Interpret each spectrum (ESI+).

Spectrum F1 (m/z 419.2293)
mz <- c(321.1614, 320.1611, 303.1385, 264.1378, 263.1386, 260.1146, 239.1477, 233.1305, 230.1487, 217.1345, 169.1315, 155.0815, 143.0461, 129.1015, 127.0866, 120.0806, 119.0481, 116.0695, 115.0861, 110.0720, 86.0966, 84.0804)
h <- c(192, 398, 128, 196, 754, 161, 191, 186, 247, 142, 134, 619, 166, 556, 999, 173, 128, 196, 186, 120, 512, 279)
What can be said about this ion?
Peaks explained: 263.1386 C14H19N2O3+, 155.0815 C7H11N2O2+, 127.0866 C6H11N2O+. Tentative composition C21H31N4O5+. Retention time: 154 s.

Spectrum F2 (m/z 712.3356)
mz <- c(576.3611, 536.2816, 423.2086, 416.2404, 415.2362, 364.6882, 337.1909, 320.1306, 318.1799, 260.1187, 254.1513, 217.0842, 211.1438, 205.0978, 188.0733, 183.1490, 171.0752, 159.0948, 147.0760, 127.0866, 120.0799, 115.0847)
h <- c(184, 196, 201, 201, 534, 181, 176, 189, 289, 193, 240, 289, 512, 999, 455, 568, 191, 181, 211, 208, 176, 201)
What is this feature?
Low-mass fragments fit 147.0760 C5H11N2O3+, 127.0866 C6H11N2O+, 120.0799 C8H10N+. Formula: undetermined. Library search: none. Retention time: 160 s.

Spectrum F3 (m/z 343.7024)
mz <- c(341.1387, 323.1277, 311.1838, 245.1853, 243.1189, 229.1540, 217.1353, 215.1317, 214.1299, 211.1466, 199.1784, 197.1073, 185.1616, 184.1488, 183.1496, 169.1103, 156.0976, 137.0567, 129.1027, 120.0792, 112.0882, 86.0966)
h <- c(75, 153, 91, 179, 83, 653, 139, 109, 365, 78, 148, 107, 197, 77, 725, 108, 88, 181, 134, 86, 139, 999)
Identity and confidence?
Low-mass fragments fit 129.1027 C6H13N2O+, 86.0966 C5H12N+. Formula: undetermined. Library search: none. Retention time: 155 s.

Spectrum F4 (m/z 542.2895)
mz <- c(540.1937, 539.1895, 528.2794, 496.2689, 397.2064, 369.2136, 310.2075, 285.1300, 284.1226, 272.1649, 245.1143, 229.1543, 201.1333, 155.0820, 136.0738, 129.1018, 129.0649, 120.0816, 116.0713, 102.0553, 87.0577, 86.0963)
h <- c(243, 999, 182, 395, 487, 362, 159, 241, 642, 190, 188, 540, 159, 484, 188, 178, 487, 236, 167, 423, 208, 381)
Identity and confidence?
Low-mass fragments fit 129.0649 C5H9N2O2+, 116.0713 C5H10NO2+, 102.0553 C4H8NO2+, 86.0963 C5H12N+. Formula: undetermined. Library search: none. Retention time: 155 s.

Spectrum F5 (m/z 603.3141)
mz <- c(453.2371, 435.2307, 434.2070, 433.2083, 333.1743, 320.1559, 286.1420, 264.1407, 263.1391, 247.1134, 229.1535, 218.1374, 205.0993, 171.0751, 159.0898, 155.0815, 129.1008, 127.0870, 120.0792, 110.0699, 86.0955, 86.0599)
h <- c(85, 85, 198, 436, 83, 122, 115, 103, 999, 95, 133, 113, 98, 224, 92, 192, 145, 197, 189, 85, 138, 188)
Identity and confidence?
C29H43N6O8+; most likely C29H42N6O8 as [M+H]+. No structure assigned. Class: Carboxylic acids and derivatives. A better scan would help confirm this. Retention time: 159 s.

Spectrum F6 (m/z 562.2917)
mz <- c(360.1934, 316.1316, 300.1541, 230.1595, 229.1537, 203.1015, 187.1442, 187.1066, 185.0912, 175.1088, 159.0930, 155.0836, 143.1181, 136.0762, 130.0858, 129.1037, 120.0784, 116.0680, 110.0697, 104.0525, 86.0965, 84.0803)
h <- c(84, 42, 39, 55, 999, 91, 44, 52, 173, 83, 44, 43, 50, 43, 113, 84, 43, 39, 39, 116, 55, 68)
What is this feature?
Peaks explained: 360.1934 C16H30N3O4S+, 229.1537 C11H21N2O3+, 203.1015 C8H15N2O4+, 185.0912 C8H13N2O3+, 130.0858 C6H12NO2+, 104.0525 C4H10NS+. C24H44N5O8S+; most likely C24H43N5O8S as [M+H]+. No structure assigned. Retention time: 153 s.

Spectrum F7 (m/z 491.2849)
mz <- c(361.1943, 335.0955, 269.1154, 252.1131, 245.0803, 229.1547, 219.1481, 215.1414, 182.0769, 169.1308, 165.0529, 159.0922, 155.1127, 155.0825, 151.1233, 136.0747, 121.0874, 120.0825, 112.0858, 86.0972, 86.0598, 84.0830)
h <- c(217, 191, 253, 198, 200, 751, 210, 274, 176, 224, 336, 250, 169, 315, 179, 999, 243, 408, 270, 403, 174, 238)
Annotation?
C25H39N4O6+; most likely C25H38N4O6 as [M+H]+. No structure assigned. A better scan would help confirm this. Retention time: 157 s.
Ranked candidates for C25H38N4O6 [M+H]+: tyrosyl-l-valyl-l-prolyl-l-leucine, CC(C)CC(NC(=O)C1CCCN1C(=O)C(NC(=O)C(N)Cc1ccc(O)cc1)C(C)C)C(=O)O, p=0.18; CCC(C)C(NC(=O)C1CCCN1C(=O)C(NC(=O)C(N)Cc1ccc(O)cc1)C(C)C)C(=O)O (in silico), p=0.03; something else, p=0.79

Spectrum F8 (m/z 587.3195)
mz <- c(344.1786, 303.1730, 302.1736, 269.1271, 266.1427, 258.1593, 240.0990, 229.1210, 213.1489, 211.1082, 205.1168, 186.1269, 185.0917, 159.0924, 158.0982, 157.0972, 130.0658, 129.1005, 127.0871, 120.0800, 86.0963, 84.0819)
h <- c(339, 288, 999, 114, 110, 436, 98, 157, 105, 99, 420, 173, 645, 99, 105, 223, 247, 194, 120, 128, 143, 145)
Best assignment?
C29H43N6O7+; most likely C29H42N6O7 as [M+H]+. No structure assigned. A better scan would help confirm this. Retention time: 159 s.

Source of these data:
Organism: Cutibacterium acnes
Mass spectrometer: maXis
Strain: Propionibacterium acnes HL110PA4
Medium: fecal culture medium with bile salts
Time: 72 h anaerobic incubation
Material: bacterial culture
Extract: methanol
Method: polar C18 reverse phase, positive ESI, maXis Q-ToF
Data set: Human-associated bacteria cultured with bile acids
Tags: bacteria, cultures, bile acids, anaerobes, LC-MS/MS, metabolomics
